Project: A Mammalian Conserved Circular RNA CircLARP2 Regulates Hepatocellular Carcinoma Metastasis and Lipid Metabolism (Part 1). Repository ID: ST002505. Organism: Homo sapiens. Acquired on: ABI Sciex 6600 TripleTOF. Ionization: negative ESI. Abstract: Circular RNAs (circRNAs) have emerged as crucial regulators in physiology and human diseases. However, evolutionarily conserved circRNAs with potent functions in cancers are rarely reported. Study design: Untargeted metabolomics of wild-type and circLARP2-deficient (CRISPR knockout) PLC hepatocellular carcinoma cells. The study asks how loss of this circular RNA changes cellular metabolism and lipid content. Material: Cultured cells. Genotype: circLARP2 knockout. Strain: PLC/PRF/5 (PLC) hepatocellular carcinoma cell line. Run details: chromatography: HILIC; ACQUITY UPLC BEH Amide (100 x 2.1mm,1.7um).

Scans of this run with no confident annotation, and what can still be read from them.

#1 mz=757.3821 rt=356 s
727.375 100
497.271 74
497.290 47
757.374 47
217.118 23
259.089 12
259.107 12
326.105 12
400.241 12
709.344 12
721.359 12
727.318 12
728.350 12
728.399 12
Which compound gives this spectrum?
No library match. No formula scored well. Mass differences fit CH2O to 727.375, 2 H2O to 721.359.

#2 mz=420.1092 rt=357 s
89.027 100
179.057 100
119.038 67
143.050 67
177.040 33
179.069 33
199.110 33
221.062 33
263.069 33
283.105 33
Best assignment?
[M+Cl]- of C14H25NO11; a weak lead is Gal.beta.1-4GlcNAc, CC(=O)NC1C(O)OC(CO)C(OC2OC(CO)C(O)C(O)C2O)C1O or something close to it. The selected precursor is its M+2 isotope peak. (p = 0.60)

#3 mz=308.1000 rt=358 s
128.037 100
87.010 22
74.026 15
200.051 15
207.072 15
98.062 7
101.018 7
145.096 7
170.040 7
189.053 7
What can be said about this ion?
Likely formula C11H19NO9 ([M-H]-, ion C11H18NO9-). A better scan would help confirm this. (p = 0.80).
Annotated peaks: 128.037 C5H6NO3- | 98.062 C5H8NO- | 87.010 C3H3O3- | 74.026 C2H4NO2-
Ranked candidates for C11H19NO9 [M-H]-: 0.30 N-acetylneuraminate, CC(=O)NC1C(O)CC(O)(C(=O)O)OC1C(O)C(O)CO | 0.11 Aceneuramic acid, CC(=O)NC(C(O)CC(=O)C(=O)O)C(O)C(O)C(O)CO | 0.07 3-acetyl-5-amino-4,6,7,8,9-pentahydroxy-2-oxononanoic acid, CC(=O)C(C(=O)C(=O)O)C(O)C(N)C(O)C(O)C(O)CO | 0.04 NC(CCC(=O)O)C(=O)OC(C=O)C(O)C(O)C(O)CO | 0.48 none of these

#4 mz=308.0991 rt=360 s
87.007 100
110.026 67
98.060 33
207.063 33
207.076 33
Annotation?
[M-H]- of C11H19NO9; a weak lead is N-acetylneuraminate, CC(=O)NC1C(O)CC(O)(C(=O)O)OC1C(O)C(O)CO or something close to it. (p = 0.52).
Annotated peaks: 110.026 C5H4NO2- | 98.060 C5H8NO- | 87.007 C3H3O3-
Ranked candidates for C11H19NO9 [M-H]-: 0.48 N-acetylneuraminate, CC(=O)NC1C(O)CC(O)(C(=O)O)OC1C(O)C(O)CO | 0.52 none of these

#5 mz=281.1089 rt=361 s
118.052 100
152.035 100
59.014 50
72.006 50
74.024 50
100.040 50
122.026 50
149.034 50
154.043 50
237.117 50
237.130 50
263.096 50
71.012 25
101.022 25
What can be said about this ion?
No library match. Formula candidates: C12H17N4O2S- (score 0.29, explains 87%). Mass differences fit H2O to 263.096. Low-mass fragments fit 74.024 C2H4NO2-, 59.014 C2H3O2-. Possible markers: 74.024 (glycinate).

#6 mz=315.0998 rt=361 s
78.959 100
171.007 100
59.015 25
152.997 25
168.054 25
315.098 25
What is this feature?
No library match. Formula candidates: C14H20O6P- (score 0.61, explains 100%). If right, neutral C14H21O6P, [M-H]-. Assuming C14H20O6P-: main product ions: 171.007 C3H8O6P-, 152.997 C3H6O5P-, 78.959 O3P-, 59.015 C2H3O2-.

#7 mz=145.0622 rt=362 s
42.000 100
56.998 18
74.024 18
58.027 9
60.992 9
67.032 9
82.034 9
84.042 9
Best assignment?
[M-H]- of C5H10N2O3, probably Glutamine, NC(=O)CCC(N)C(=O)O. Likely class: Carboxylic acids and derivatives. (p = 0.78).
Annotated peaks: 74.024 C2H4NO2- glycinate | 67.032 C3H3N2- loss of C2H6O3 | 60.992 CHO3- loss of C4H8N2 | 56.998 C2HO2- loss of C3H8N2O | 42.000 CNO- cyanate
Ranked candidates for C5H10N2O3 [M-H]-: 0.78 Glutamine, NC(=O)CCC(N)C(=O)O | 0.22 none of these

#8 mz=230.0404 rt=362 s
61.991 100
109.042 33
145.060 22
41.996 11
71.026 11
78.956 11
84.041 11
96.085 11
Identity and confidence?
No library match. Formula candidates: C10H13ClNOS- (score 0.11, explains 43%). Low-mass fragments fit 71.026 C2H3N2O-.

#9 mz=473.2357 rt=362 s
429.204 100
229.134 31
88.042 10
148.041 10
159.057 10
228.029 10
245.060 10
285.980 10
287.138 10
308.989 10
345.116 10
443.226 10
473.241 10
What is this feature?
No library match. No formula scored well. Mass differences fit CH2O to 443.226. Low-mass fragments fit 88.042 C3H6NO2-.

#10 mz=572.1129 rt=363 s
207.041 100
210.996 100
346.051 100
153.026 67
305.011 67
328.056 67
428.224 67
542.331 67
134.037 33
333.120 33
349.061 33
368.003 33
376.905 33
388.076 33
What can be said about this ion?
Likely formula C19H24N7O12P ([M-H]-, ion C19H23N7O12P-). (p = 0.76) The spectrum may be mixed.
Ranked candidates for C19H24N7O12P [M-H]-: 0.44 Nc1ncnc2c1ncn2C1OC(CO)C(OP(=O)(O)OCC2OC(n3ccc(=O)[nH]c3=O)C(O)C2O)C1O | 0.09 Uridylyladenosine, Nc1ncnc2c1ncn2C1OC(COP(=O)(O)OC2C(CO)OC(n3ccc(=O)[nH]c3=O)C2O)C(O)C1O | 0.09 Nc1ncnc2c1ncn2C1OC(CO)C(O)C1OP(=O)(O)OCC1OC(n2ccc(=O)[nH]c2=O)C(O)C1O | 0.38 none of these

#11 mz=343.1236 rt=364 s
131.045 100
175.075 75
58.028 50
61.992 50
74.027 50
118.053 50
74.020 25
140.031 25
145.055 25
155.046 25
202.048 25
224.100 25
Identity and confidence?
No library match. Formula candidates: C15H24N2O3PS- (score 0.10, explains 91%). Low-mass fragments fit 58.028 C2H4NO-. The spectrum may be mixed.

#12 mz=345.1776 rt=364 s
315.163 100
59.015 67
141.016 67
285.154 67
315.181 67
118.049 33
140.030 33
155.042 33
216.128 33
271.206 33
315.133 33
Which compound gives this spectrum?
Best ion formula, uncertain: C14H25N4O6-. This ion alone may not settle the call. (p = 0.73).
Annotated peaks: 315.133 C12H19N4O6- loss of C2H6 | 285.154 C12H21N4O4- loss of C2H4O2 | 59.015 C2H3O2-

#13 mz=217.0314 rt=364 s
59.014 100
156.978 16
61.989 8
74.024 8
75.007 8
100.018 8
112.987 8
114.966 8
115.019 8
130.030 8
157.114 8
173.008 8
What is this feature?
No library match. No formula scored well. Low-mass fragments fit 75.007 C2H3O3-, 74.024 C2H4NO2-, 59.014 C2H3O2-. The spectrum may be mixed.

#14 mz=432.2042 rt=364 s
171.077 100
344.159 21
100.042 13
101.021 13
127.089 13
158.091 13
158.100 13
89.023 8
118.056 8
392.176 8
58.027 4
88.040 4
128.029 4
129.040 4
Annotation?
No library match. No formula scored well. Low-mass fragments fit 100.042 C4H6NO2-, 89.023 C3H5O3-.

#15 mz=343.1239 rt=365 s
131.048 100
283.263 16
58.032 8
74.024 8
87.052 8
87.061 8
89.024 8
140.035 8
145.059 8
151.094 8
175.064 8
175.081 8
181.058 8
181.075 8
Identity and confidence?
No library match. No formula scored well. Low-mass fragments fit 89.024 C3H5O3-, 74.024 C2H4NO2-. The spectrum may be mixed.

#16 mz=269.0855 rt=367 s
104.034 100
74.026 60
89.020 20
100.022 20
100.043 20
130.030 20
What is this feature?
Ion formula C9H17O9-; adduct and structure open. A better scan would help confirm this. Much of the strong signal is not assigned to this ion. The spectrum may be mixed.

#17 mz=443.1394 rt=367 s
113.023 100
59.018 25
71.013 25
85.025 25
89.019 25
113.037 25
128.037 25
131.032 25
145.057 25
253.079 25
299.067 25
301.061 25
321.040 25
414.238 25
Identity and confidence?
Ion formula C16H27O14-; adduct and structure open. A better scan would help confirm this. Much of the strong signal is not assigned to this ion.

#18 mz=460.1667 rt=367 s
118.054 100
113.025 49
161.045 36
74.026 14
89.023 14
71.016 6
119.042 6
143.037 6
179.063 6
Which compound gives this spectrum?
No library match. No formula scored well. Low-mass fragments fit 113.025 C5H5O3-, 89.023 C3H5O3-, 74.026 C2H4NO2-. Possible markers: 113.025 (hexuronic acid or hexose fragment).

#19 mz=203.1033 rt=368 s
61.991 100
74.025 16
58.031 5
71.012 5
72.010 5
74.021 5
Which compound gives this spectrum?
Ion formula C8H15N2O4-; adduct and structure open. Much of the strong signal is not assigned to this ion. The spectrum may be mixed.

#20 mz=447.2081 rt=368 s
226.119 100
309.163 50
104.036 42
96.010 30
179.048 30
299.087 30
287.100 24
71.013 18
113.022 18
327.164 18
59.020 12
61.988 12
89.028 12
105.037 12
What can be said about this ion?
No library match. No formula scored well. Low-mass fragments fit 96.010 C4H2NO2-, 71.013 C3H3O2-.

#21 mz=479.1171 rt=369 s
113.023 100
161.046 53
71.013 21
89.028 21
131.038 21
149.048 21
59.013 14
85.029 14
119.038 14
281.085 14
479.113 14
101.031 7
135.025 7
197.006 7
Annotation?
Best ion formula, uncertain: C16H28ClO14-. This ion alone may not settle the call. (p = 0.82).
Annotated peaks: 479.113 precursor | 281.085 C10H17O9- | 161.046 C6H9O5- | 113.023 C5H5O3- | 85.029 C4H5O2- | 71.013 C3H3O2- | 59.013 C2H3O2-

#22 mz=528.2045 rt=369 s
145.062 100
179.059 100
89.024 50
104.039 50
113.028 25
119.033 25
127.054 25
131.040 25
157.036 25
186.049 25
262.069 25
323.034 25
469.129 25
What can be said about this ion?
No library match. Formula candidates: C19H34N3O14- (score 0.10, explains 94%). Mass differences fit C3H9N to 469.129. Low-mass fragments fit 89.024 C3H5O3-. Possible markers: 89.024 (lactate).

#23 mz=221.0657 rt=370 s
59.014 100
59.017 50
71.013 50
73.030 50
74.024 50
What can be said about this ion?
Best ion formula, uncertain: C8H13O7-. (p = 0.62).
Annotated peaks: 73.030 C3H5O2- | 71.013 C3H3O2- | 59.014 C2H3O2-
Ranked candidates for C8H14O7 [M-H]-: 0.19 CC(=O)OCC1OC(O)C(O)C(O)C1O | 0.05 6-O-Acetylglucose, CC(=O)OCC(O)C(O)C(O)C(O)C=O | 0.76 none of these

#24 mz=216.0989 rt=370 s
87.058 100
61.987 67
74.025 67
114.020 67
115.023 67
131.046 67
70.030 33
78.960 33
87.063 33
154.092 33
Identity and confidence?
Ion formula C8H14N3O4-; adduct and structure open. A better scan would help confirm this. (p = 0.98) The spectrum may be mixed.
Annotated peaks: 131.046 C4H7N2O3- loss of C4H7NO | 114.020 C4H4NO3- | 74.025 C2H4NO2- | 70.030 C3H4NO-

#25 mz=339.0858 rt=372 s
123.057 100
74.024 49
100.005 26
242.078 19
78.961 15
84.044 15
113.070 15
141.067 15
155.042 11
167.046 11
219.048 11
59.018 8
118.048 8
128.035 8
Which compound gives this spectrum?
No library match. No formula scored well. Low-mass fragments fit 100.005 C3H2NO3-, 74.024 C2H4NO2-. Possible markers: 74.024 (glycinate).

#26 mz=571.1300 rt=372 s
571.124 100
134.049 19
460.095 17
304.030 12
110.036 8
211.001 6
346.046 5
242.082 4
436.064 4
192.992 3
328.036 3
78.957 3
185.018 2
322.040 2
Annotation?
Likely formula C19H25N8O11P ([M-H]-, ion C19H24N8O11P-). (p = 0.91).
Annotated peaks: 571.124 precursor | 460.095 C14H19N7O9P-
Ranked candidates for C19H25N8O11P [M-H]-: 0.07 CpA, Nc1ccn(C2OC(CO)C(OP(=O)(O)OCC3OC(n4cnc5c(N)ncnc54)C(O)C3O)C2O)c(=O)n1 | 0.05 Nc1ccn(C2OC(COP(=O)(O)OC3C(CO)OC(n4cnc5c(N)ncnc54)C3O)C(O)C2O)c(=O)n1 | 0.03 Nc1ccn(C2OC(CO)C(O)C2OP(=O)(O)OCC2OC(n3cnc4c(N)ncnc43)C(O)C2O)c(=O)n1 | 0.85 none of these

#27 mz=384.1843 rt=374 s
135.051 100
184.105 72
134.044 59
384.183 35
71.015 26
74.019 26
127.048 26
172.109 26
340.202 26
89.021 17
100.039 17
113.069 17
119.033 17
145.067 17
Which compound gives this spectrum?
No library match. No formula scored well. Low-mass fragments fit 71.015 C3H3O2-.

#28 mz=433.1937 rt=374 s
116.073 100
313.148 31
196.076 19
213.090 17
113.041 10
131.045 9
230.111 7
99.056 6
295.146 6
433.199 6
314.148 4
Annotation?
Likely formula C17H30N4O9 ([M-H]-, ion C17H29N4O9-). (p = 0.71).
Annotated peaks: 196.076 C13H10NO- | 131.045 C4H7N2O3- | 116.073 C5H10NO2- | 113.041 C9H5- | 99.056 C4H7N2O-

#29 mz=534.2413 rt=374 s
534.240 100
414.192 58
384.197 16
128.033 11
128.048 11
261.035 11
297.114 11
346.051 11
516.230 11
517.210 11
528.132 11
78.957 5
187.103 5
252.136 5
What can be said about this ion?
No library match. No formula scored well. Mass differences fit NH3 to 517.210, H2O to 516.230.
